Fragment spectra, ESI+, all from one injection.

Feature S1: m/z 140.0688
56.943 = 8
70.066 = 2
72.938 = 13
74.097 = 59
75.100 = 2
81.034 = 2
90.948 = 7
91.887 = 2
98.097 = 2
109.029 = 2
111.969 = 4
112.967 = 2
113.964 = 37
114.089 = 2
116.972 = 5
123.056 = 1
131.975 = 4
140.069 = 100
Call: Likely inorganic or metal-containing ion. A better scan would help confirm this. RT = 307 s

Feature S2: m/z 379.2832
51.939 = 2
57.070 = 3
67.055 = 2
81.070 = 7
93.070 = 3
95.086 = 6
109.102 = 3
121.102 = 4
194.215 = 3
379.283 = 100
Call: Tentative composition C21H40NaO4+. A better scan would help confirm this. RT = 307 s.
Fragment ions: 57.070: C4H9+; 67.055: C5H7+; 81.070: C6H9+; 93.070: C7H9+; 95.086: C7H11+; 109.102: C8H13+; 121.102: C9H13+; 379.283: C21H40NaO4+ precursor

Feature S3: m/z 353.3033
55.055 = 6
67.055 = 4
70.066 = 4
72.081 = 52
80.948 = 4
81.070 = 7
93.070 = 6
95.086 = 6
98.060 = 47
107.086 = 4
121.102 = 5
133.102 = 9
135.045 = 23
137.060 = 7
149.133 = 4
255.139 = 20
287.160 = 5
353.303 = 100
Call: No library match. Formula: undetermined. By mass alone: 149.133 C11H17+, 137.060 C8H9O2+, 133.102 C10H13+, 121.102 C9H13+, 107.086 C8H11+, 98.060 C5H8NO+, 95.086 C7H11+, 93.070 C7H9+, 81.070 C6H9+, 72.081 C4H10N+, 70.066 C4H8N+, 67.055 C5H7+, 55.055 C4H7+. RT = 308 s

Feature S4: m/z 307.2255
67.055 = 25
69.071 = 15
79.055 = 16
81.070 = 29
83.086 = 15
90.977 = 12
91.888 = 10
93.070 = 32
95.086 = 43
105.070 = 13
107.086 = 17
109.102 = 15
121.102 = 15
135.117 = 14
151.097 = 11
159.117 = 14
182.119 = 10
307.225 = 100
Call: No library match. Formula: undetermined. By mass alone: 159.117 C12H15+, 151.097 C6H15O4+, 135.117 C10H15+, 109.102 C8H13+, 107.086 C8H11+, 105.070 C8H9+, 95.086 C7H11+, 93.070 C7H9+, 83.086 C6H11+, 81.070 C6H9+, 79.055 C6H7+, 69.071 C5H9+, 67.055 C5H7+. RT = 308 s

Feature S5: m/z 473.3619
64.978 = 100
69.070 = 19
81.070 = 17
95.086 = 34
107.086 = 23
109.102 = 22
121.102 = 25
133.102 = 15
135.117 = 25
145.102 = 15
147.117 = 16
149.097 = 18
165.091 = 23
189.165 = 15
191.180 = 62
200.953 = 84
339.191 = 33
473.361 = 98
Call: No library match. Formula: undetermined. By mass alone: 165.091 C10H13O2+, 149.097 C10H13O+, 147.117 C11H15+, 145.102 C11H13+, 135.117 C10H15+, 133.102 C10H13+, 121.102 C9H13+, 109.102 C8H13+, 107.086 C8H11+, 95.086 C7H11+, 81.070 C6H9+, 69.070 C5H9+. RT = 308 s

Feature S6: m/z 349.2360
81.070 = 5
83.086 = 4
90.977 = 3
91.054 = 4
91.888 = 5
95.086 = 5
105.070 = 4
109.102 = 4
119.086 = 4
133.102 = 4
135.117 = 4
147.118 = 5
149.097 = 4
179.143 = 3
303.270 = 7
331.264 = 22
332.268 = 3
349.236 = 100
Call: Ion C19H34NaO4+, likely [M+Na]+ of C19H34O4; structure open. This ion alone may not settle the call. RT = 309 s.
Fragment ions: 81.070: C6H9+; 83.086: C6H11+; 91.054: C7H7+; 95.086: C7H11+; 105.070: C8H9+; 109.102: C8H13+; 119.086: C9H11+; 133.102: C10H13+; 135.117: C10H15+; 147.118: C11H15+; 149.097: C10H13O+; 179.143: C12H19O+ loss of C7H15NaO3; 349.236: C19H34NaO4+ precursor

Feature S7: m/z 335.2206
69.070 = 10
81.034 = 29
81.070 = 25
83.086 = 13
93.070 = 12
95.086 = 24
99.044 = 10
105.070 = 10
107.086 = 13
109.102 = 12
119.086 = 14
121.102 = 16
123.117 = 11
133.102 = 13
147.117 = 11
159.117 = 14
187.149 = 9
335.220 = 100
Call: Tentative composition C18H32NaO4+. This ion alone may not settle the call. RT = 309 s.
Fragment ions: 69.070: C5H9+; 81.034: C5H5O+; 81.070: C6H9+; 83.086: C6H11+; 93.070: C7H9+; 95.086: C7H11+; 99.044: C5H7O2+; 105.070: C8H9+; 107.086: C8H11+; 109.102: C8H13+; 119.086: C9H11+; 121.102: C9H13+; 123.117: C9H15+; 133.102: C10H13+; 147.117: C11H15+ loss of C7H17NaO4; 159.117: C12H15+ loss of C6H17NaO4; 335.220: C18H32NaO4+ precursor

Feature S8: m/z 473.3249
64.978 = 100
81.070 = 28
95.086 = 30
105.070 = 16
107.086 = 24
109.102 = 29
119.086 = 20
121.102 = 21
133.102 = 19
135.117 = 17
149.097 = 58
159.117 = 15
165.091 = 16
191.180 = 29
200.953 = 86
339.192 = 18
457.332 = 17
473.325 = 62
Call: Ion C27H46NaO5+, likely [M+Na]+ of C27H46O5; structure open. This ion alone may not settle the call. RT = 310 s.
Fragment ions: 81.070: C6H9+; 95.086: C7H11+; 105.070: C8H9+; 107.086: C8H11+; 109.102: C8H13+; 119.086: C9H11+; 121.102: C9H13+; 133.102: C10H13+; 135.117: C10H15+; 149.097: C10H13O+; 159.117: C12H15+; 165.091: C10H13O2+; 191.180: C14H23+; 473.325: C27H46NaO5+ precursor

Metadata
Species: Homo sapiens
Mass spectrometer: Q Exactive
Material: feces
Method: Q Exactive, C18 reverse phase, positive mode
Treatment: vegan diet
Extract: methanol-water (1:1)
Material form: lyophilized
Study: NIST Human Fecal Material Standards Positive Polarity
